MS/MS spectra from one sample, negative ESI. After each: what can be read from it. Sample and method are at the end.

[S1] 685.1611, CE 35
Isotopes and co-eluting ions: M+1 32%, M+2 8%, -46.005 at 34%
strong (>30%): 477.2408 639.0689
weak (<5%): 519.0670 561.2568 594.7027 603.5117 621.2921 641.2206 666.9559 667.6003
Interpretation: Tentative composition C29H33O19-. A better scan would help confirm this. Much of the strong signal is not assigned to this ion. Observed at 37.1 min.

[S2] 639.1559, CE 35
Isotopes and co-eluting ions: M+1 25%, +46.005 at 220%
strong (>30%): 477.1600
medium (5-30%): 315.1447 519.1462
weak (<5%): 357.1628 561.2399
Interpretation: Tentative composition C28H31O17-. Another ion of the same compound would help confirm this. Observed at 36.5 min.

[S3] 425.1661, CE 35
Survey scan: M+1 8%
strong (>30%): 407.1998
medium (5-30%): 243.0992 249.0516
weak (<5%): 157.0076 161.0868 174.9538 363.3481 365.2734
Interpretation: Tentative composition C17H29O12-. A better scan would help confirm this. Much of the strong signal is not assigned to this ion. Observed at 35.0 min.

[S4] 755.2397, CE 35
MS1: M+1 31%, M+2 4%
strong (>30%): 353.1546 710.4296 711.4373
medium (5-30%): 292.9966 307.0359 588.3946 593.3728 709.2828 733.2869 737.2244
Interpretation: Tentative composition C34H43O19-. A better scan would help confirm this. Much of the strong signal is not assigned to this ion. Observed at 37.1 min.

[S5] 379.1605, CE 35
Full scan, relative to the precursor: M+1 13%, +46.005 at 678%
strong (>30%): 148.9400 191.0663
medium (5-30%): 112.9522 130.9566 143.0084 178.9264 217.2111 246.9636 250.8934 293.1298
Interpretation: Tentative composition C16H27O10-. Another ion of the same compound would help confirm this. Much of the strong signal is not assigned to this ion. Observed at 35.5 min.

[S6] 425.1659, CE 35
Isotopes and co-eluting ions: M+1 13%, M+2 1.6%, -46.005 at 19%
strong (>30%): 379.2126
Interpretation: Composition C17H29O12-; not identified further. Another ion of the same compound would help confirm this. Much of the strong signal is not assigned to this ion. Observed at 35.7 min.

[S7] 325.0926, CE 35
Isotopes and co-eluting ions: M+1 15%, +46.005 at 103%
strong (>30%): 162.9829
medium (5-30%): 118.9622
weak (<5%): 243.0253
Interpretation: Tentative composition C15H17O8-. Another ion of the same compound would help confirm this. Much of the strong signal is not assigned to this ion. Observed at 36.4 min.

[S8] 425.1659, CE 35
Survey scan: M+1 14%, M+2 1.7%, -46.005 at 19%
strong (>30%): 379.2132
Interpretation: Composition C17H29O12-; not identified further. Another ion of the same compound would help confirm this. Much of the strong signal is not assigned to this ion. Observed at 35.7 min.

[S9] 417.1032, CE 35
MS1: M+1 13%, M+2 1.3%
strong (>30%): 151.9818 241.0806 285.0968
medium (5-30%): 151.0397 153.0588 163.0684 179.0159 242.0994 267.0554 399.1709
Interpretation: Composition C17H21O12-; not identified further. A better scan would help confirm this. Much of the strong signal is not assigned to this ion. Observed at 34.8 min.

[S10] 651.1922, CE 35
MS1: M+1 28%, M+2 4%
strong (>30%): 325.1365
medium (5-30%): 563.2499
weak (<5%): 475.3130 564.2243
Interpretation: Tentative composition C30H35O16-. A better scan would help confirm this. Much of the strong signal is not assigned to this ion. Observed at 35.9 min.

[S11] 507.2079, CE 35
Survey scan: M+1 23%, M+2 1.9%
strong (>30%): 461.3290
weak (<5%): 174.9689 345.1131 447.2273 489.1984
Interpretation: Tentative composition C22H35O13-. Much of the strong signal is not assigned to this ion. Observed at 36.7 min.

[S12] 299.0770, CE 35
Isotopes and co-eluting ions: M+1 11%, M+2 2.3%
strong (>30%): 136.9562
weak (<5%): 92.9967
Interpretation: Composition C13H15O8-; not identified further. A better scan would help confirm this. Much of the strong signal is not assigned to this ion. Observed at 35.1 min.

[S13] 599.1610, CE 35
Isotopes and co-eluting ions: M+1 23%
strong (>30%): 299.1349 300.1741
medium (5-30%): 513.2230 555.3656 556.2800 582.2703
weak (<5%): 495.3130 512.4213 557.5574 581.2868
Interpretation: Tentative composition C26H31O16-. Observed at 34.6 min.
Fragment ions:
299.1349 = C11H23O9-
300.1741 = C19H24O3-•

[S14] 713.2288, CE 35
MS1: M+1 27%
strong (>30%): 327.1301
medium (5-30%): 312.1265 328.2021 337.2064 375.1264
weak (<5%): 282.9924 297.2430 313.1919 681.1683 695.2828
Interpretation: Composition C32H41O18-; not identified further. A better scan would help confirm this. Observed at 35.2 min.
Fragment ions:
327.1301 = C12H23O10-

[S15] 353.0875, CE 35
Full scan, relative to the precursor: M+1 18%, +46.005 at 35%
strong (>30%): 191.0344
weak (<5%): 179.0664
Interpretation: Likely formula C16H18O9 ([M-H]-, ion C16H17O9-). Observed at 36.6 min.
Fragment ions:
191.0344 = C10H7O4-

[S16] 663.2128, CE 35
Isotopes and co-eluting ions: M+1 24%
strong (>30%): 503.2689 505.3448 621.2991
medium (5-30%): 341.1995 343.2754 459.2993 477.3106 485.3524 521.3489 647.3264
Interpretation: Composition C28H39O18-; not identified further. A better scan would help confirm this. Much of the strong signal is not assigned to this ion. Observed at 35.5 min.

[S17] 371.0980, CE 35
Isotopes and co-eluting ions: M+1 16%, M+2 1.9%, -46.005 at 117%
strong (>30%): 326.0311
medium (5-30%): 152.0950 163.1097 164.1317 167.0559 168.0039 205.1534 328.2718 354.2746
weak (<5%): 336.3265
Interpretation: Tentative composition C16H19O10-. Observed at 36.0 min.

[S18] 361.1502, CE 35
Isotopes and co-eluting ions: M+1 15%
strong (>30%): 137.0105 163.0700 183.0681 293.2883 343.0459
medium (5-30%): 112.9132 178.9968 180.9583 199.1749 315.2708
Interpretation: Composition C16H25O9-; not identified further. Another ion of the same compound would help confirm this. Much of the strong signal is not assigned to this ion. Observed at 35.6 min.

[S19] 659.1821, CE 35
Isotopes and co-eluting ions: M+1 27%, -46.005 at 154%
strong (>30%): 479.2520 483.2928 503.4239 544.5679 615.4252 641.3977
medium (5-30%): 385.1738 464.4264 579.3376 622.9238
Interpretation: Tentative composition C28H35O18-. Much of the strong signal is not assigned to this ion. Observed at 36.3 min.

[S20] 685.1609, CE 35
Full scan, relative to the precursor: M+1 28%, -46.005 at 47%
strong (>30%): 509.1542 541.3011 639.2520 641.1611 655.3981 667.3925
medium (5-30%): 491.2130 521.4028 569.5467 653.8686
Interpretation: Tentative composition C29H33O19-. A better scan would help confirm this. Much of the strong signal is not assigned to this ion. Observed at 36.5 min.

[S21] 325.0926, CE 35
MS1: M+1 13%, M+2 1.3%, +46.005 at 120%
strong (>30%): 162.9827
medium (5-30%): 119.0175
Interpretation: Tentative composition C15H17O8-. Another ion of the same compound would help confirm this. Much of the strong signal is not assigned to this ion. Observed at 36.4 min.

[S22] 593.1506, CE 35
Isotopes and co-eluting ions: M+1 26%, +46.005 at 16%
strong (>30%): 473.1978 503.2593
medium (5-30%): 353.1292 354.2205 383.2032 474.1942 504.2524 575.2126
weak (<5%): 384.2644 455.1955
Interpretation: Tentative composition C27H29O15-. A better scan would help confirm this. Much of the strong signal is not assigned to this ion. Observed at 36.7 min.

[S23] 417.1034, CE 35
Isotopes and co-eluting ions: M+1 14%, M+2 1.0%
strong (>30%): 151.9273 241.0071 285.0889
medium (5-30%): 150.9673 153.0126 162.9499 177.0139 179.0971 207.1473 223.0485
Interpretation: Composition C17H21O12-; not identified further. A better scan would help confirm this. Much of the strong signal is not assigned to this ion. Observed at 35.3 min.

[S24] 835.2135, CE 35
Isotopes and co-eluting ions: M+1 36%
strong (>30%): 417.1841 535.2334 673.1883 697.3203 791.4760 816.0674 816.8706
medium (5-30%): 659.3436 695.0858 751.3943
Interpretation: Composition C34H43O24-; not identified further. Another ion of the same compound would help confirm this. Much of the strong signal is not assigned to this ion. Observed at 34.8 min.

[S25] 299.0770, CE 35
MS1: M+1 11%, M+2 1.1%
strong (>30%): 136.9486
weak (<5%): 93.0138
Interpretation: Composition C13H15O8-; not identified further. A better scan would help confirm this. Much of the strong signal is not assigned to this ion. Observed at 35.0 min.

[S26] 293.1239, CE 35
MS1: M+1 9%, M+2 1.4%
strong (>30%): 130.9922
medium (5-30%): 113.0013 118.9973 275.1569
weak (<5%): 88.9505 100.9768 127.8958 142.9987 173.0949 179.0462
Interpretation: Composition C12H21O8-; not identified further. A better scan would help confirm this. Much of the strong signal is not assigned to this ion. Observed at 35.4 min.

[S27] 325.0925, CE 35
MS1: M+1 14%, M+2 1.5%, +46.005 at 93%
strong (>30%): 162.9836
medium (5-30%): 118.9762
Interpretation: Tentative composition C15H17O8-. Another ion of the same compound would help confirm this. Much of the strong signal is not assigned to this ion. Observed at 36.3 min.

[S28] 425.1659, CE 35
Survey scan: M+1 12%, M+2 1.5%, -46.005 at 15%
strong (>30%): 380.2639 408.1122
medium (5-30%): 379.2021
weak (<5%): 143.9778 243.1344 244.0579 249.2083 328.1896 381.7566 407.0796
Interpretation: Composition C17H29O12-; not identified further. Another ion of the same compound would help confirm this. Much of the strong signal is not assigned to this ion. Observed at 35.5 min.

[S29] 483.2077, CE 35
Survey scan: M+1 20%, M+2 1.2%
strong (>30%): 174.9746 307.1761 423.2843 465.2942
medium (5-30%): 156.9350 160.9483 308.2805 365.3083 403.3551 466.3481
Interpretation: Tentative composition C20H35O13-. Much of the strong signal is not assigned to this ion. Observed at 35.9 min.

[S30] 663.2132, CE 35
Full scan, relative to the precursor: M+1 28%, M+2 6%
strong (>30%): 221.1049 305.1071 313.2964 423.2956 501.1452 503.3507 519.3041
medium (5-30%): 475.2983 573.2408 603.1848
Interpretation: Tentative composition C28H39O18-. A better scan would help confirm this. Much of the strong signal is not assigned to this ion. Observed at 36.2 min.

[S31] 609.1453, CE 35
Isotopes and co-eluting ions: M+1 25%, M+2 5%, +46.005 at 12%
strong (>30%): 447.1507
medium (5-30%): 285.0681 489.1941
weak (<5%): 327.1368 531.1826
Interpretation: Tentative composition C27H29O16-. A better scan would help confirm this. Observed at 36.1 min.

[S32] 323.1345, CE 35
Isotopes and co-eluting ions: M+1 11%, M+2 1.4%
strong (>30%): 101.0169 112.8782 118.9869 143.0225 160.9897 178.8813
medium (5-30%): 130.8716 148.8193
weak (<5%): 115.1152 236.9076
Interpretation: Composition C13H23O9-; not identified further. A better scan would help confirm this. Much of the strong signal is not assigned to this ion. Observed at 34.7 min.

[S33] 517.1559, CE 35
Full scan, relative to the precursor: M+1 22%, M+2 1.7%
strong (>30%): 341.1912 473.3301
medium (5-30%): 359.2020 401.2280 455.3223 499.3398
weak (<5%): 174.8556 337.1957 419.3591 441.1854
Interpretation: Tentative composition C22H29O14-. A better scan would help confirm this. Much of the strong signal is not assigned to this ion. Observed at 37.2 min.

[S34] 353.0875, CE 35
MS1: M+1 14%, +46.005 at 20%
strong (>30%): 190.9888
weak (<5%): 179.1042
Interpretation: Composition C16H17O9-; not identified further. A better scan would help confirm this. Much of the strong signal is not assigned to this ion. Observed at 36.7 min.

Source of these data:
Listed for the study as a whole: Petroselinum crispum, blank sample
Instrument: LTQ-FT (Thermo Fisher Scientific)
Sample: treatment: cultivation shelf grown, 34S labeled; tissue: root; cultivar: Paramount
Title: LC-MS analysis of parsley
